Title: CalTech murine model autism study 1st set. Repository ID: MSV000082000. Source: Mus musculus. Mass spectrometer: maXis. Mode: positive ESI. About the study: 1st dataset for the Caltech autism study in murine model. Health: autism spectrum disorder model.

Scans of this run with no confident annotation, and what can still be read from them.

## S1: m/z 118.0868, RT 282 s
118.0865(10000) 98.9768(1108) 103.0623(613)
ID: Tentative composition C5H12NO2+. A better scan would help confirm this.

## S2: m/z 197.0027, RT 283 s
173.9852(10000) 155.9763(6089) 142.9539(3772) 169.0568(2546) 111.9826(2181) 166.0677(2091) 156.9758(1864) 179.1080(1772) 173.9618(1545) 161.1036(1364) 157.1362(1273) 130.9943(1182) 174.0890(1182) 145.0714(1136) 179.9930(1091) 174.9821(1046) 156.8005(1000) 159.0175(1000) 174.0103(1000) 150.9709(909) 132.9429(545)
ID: Tentative composition C7H5N2O3S+. A better scan would help confirm this. Some main peaks are unassigned, so the spectrum may be mixed.

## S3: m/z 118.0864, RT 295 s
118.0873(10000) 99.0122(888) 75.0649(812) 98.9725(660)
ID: Tentative composition C5H12NO2+.

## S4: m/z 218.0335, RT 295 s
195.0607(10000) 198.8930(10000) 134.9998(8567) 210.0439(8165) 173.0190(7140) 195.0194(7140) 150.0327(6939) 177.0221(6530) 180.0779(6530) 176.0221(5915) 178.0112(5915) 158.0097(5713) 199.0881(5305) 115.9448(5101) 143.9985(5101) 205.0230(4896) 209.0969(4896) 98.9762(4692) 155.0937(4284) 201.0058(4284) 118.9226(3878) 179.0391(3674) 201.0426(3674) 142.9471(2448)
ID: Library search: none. No formula scored well. Mass differences fit NH3 to 201.0058, C2H2O to 176.0221.

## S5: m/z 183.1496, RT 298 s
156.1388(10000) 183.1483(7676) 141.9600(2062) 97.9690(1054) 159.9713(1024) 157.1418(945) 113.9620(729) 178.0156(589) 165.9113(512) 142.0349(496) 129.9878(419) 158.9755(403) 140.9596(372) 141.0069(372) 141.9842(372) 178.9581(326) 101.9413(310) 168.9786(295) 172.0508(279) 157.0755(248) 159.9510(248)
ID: C10H19N2O+; most likely C10H18N2O as [M+H]+. No structure assigned. A better scan would help confirm this.
Annotated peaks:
- 156.1388 = C9H18NO+
- 183.1483 = precursor

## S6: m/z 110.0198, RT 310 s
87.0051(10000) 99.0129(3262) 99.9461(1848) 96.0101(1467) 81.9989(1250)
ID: Probably not a sample metabolite as such: magnesium adduct ion, MgC2H7O2Na+. A better scan would help confirm this.

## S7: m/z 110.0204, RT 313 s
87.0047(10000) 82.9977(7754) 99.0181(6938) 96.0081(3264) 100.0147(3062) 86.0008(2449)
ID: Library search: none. No formula scored well.

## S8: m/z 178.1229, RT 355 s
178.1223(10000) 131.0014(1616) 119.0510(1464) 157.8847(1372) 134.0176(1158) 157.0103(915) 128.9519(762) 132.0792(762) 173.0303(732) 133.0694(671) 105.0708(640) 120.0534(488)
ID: Tentative composition C11H16NO+. A better scan would help confirm this.
